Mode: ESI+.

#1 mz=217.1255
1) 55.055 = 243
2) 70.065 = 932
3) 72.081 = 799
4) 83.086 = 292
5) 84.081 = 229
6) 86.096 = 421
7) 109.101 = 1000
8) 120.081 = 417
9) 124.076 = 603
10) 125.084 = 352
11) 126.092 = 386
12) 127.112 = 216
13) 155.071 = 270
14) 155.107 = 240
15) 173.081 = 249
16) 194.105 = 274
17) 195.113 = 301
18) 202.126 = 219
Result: Small ions: 109.101 C8H13+, 83.086 C6H11+, 55.055 C4H7+. Formula: undetermined. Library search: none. RT = 148 s

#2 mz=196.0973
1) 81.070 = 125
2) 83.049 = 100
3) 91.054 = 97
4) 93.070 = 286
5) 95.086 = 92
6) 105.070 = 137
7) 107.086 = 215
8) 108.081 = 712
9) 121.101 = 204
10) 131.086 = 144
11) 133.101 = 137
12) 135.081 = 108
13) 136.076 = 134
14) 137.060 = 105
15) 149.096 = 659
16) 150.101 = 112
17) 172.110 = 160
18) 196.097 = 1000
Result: Tentative composition C10H14NO3+. This ion alone may not settle the call. Confidence 0.68. RT = 148 s.
Peaks: m/z 196.097 C10H14NO3+ precursor; m/z 137.060 C8H9O2+ loss of C2H5NO; m/z 136.076 C8H10NO+ loss of C2H4O2; m/z 135.081 C9H11O+ loss of CH3NO2; m/z 121.101 C9H13+ loss of CHNO3; m/z 108.081 C7H10N+ loss of C3H4O3; m/z 107.086 C8H11+ loss of C2H3NO3; m/z 105.070 C8H9+ loss of C2H5NO3; m/z 95.086 C7H11+ loss of C3H3NO3; m/z 93.070 C7H9+ loss of C3H5NO3; m/z 91.054 C7H7+ loss of C3H7NO3; m/z 83.049 C5H7O+ loss of C5H7NO2; m/z 81.070 C6H9+ loss of C4H5NO3

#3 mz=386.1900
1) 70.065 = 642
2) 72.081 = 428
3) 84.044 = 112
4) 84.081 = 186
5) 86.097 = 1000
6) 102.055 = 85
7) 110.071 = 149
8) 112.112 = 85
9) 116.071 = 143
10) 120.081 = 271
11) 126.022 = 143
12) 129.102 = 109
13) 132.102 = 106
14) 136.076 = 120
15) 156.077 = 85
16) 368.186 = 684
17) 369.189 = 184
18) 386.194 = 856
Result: Small ions: 120.081 C8H10N+, 116.071 C5H10NO2+, 112.112 C7H14N+, 102.055 C4H8NO2+, 86.097 C5H12N+, 84.081 C5H10N+, 84.044 C4H6NO+, 72.081 C4H10N+, 70.065 C4H8N+. Often a marker: 120.081 (phenylalanine immonium), 86.097 (leucine or isoleucine immonium), 84.081 (lysine or pipecolate immonium); isomers are possible. Formula: undetermined. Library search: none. RT = 156 s

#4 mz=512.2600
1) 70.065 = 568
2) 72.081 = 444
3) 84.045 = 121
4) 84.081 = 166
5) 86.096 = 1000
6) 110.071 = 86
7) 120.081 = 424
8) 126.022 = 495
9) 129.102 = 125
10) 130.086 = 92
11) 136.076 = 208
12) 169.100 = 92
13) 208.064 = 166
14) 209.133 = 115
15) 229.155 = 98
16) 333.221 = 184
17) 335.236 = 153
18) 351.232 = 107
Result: Small ions: 120.081 C8H10N+, 86.096 C5H12N+, 84.081 C5H10N+, 84.045 C4H6NO+, 72.081 C4H10N+, 70.065 C4H8N+. Often a marker: 120.081 (phenylalanine immonium), 86.096 (leucine or isoleucine immonium), 84.081 (lysine or pipecolate immonium); isomers are possible. Formula: undetermined. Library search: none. RT = 161 s

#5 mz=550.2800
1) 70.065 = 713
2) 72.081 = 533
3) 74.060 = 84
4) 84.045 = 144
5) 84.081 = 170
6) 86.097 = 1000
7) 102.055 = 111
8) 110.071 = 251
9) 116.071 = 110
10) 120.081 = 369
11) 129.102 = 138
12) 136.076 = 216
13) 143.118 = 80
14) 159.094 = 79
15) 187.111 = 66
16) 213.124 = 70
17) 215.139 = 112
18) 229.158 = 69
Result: Small ions: 120.081 C8H10N+, 116.071 C5H10NO2+, 102.055 C4H8NO2+, 86.097 C5H12N+, 84.081 C5H10N+, 84.045 C4H6NO+, 74.060 C3H8NO+, 72.081 C4H10N+, 70.065 C4H8N+. Often a marker: 120.081 (phenylalanine immonium), 86.097 (leucine or isoleucine immonium), 84.081 (lysine or pipecolate immonium); isomers are possible. Formula: undetermined. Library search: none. RT = 162 s

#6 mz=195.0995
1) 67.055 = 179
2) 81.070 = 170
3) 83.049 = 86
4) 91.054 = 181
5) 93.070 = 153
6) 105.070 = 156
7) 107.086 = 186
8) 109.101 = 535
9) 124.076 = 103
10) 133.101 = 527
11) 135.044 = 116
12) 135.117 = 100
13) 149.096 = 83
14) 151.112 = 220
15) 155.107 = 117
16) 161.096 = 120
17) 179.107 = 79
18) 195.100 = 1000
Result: Small ions: 109.101 C8H13+, 81.070 C6H9+, 67.055 C5H7+. Formula: undetermined. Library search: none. RT = 167 s

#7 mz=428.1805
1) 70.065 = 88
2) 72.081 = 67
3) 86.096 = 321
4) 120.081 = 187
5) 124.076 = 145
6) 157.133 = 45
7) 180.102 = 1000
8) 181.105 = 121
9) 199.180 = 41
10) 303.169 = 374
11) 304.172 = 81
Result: Small ions: 120.081 C8H10N+, 86.096 C5H12N+, 72.081 C4H10N+, 70.065 C4H8N+. Often a marker: 120.081 (phenylalanine immonium), 86.096 (leucine or isoleucine immonium); isomers are possible. Tentative formulas, best first: C22H26N3O6+, score 0.44. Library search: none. RT = 167 s

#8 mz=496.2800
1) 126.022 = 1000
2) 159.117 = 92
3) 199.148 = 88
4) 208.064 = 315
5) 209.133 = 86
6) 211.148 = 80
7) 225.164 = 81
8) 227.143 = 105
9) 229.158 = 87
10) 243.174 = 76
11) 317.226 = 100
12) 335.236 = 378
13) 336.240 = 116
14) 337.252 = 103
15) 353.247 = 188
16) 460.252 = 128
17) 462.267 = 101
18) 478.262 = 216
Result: Small ions: 159.117 C12H15+. Tentative formulas, best first: C28H38N3O5+, score 0.14. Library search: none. RT = 174 s

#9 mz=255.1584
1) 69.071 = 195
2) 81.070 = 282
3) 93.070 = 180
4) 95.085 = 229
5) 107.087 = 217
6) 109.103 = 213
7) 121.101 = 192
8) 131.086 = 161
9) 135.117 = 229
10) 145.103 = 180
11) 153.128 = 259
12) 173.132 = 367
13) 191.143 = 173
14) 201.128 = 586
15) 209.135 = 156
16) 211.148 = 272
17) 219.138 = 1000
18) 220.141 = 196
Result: A weak lead: FA 14:3;O2, C14H22O4, [M+H]+. Confidence 0.61. RT = 181 s.
Peaks: m/z 219.138 C14H19O2+ loss of 2 H2O; m/z 201.128 C14H17O+ loss of 3 H2O; m/z 191.143 C13H19O+ loss of CH2O2 + H2O; m/z 173.132 C13H17+ loss of CH6O4; m/z 153.128 C10H17O+ loss of C4H6O3; m/z 135.117 C10H15+ loss of C4H8O4; m/z 131.086 C10H11+ loss of C4H12O4; m/z 121.101 C9H13+ loss of C5H10O4; m/z 107.087 C8H11+ loss of C6H12O4; m/z 95.085 C7H11+ loss of C7H12O4; m/z 93.070 C7H9+ loss of C7H14O4; m/z 81.070 C6H9+ loss of C8H14O4; m/z 69.071 C5H9+ loss of C9H14O4

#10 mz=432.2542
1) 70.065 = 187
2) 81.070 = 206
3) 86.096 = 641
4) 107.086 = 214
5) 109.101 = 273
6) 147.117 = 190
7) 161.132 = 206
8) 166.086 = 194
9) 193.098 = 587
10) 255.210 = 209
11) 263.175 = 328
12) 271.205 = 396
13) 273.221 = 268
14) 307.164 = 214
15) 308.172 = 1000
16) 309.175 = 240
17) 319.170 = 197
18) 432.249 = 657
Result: Small ions: 161.132 C12H17+, 147.117 C11H15+, 109.101 C8H13+, 107.086 C8H11+, 86.096 C5H12N+, 81.070 C6H9+, 70.065 C4H8N+. Often a marker: 86.096 (leucine or isoleucine immonium), 70.065 (proline immonium); isomers are possible. Formula: undetermined. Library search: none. RT = 189 s

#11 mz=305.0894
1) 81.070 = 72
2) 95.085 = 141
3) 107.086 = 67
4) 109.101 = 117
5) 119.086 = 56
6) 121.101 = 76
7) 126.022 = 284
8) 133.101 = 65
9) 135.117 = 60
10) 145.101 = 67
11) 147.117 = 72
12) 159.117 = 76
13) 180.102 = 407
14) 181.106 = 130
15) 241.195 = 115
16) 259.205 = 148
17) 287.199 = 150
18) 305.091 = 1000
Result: Small ions: 121.101 C9H13+, 119.086 C9H11+, 109.101 C8H13+, 107.086 C8H11+, 95.085 C7H11+, 81.070 C6H9+. Formula: undetermined. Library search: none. RT = 193 s

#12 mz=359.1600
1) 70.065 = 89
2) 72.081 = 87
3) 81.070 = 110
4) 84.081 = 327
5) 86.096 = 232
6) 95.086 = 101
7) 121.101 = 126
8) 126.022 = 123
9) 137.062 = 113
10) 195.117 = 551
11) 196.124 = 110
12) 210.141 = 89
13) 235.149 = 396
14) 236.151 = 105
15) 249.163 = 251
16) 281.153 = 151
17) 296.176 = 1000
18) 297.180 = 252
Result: Small ions: 121.101 C9H13+, 95.086 C7H11+, 86.096 C5H12N+, 84.081 C5H10N+, 81.070 C6H9+, 72.081 C4H10N+, 70.065 C4H8N+. Often a marker: 86.096 (leucine or isoleucine immonium), 84.081 (lysine or pipecolate immonium); isomers are possible. Formula: undetermined. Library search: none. RT = 198 s

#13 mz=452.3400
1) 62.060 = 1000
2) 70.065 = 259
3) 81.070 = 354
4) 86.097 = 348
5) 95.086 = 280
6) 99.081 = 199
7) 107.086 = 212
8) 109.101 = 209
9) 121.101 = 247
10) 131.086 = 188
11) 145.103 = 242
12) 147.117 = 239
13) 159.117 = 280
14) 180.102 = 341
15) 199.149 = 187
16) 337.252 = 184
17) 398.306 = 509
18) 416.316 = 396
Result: Tentative composition C26H46NO5+. Confidence 0.80. RT = 205 s.
Peaks: m/z 416.316 C26H42NO3+ loss of 2 H2O; m/z 398.306 C26H40NO2+ loss of 3 H2O; m/z 337.252 C24H33O+ loss of C2H13NO4; m/z 199.149 C15H19+; m/z 180.102 C10H14NO2+; m/z 159.117 C12H15+; m/z 147.117 C11H15+; m/z 131.086 C10H11+; m/z 121.101 C9H13+; m/z 109.101 C8H13+; m/z 107.086 C8H11+; m/z 99.081 C6H11O+; m/z 95.086 C7H11+; m/z 86.097 C5H12N+; m/z 81.070 C6H9+; m/z 70.065 C4H8N+; m/z 62.060 C2H8NO+
Structure candidates for C26H45NO5 [M+H]+, most likely first: CC(CCC(=O)NCCO)C1CCC2C3C(O)C(O)C4CC(O)CCC4(C)C3CCC12C (in silico) 20%; something else 80%

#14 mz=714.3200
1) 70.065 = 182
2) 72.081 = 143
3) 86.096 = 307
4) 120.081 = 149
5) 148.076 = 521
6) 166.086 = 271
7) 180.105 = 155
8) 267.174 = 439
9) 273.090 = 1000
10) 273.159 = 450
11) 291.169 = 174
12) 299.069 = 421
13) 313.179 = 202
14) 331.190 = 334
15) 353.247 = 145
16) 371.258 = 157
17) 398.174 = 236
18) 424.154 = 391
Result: Small ions: 120.081 C8H10N+, 86.096 C5H12N+, 72.081 C4H10N+, 70.065 C4H8N+. Often a marker: 86.096 (leucine or isoleucine immonium), 70.065 (proline immonium); isomers are possible. Formula: undetermined. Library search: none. RT = 206 s

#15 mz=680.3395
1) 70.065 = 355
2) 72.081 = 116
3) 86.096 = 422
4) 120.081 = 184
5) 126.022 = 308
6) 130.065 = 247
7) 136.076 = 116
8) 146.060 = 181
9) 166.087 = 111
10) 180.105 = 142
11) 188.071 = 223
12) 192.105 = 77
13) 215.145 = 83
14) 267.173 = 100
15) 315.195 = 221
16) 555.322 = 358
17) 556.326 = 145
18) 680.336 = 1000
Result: Small ions: 130.065 C9H8N+, 120.081 C8H10N+, 86.096 C5H12N+, 72.081 C4H10N+, 70.065 C4H8N+. Often a marker: 130.065 (indole methylene), 120.081 (phenylalanine immonium), 86.096 (leucine or isoleucine immonium); isomers are possible. Formula: undetermined. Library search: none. RT = 206 s

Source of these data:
Organism: Mus musculus
Instrument: Q Exactive
Health: healthy
Material: feces
Medium: high-fat diet
Method: RPLC positive mode Q Exactive
Treatment: air (control)
Genotype: Ldlr knockout
Time: age 14 weeks
Dataset: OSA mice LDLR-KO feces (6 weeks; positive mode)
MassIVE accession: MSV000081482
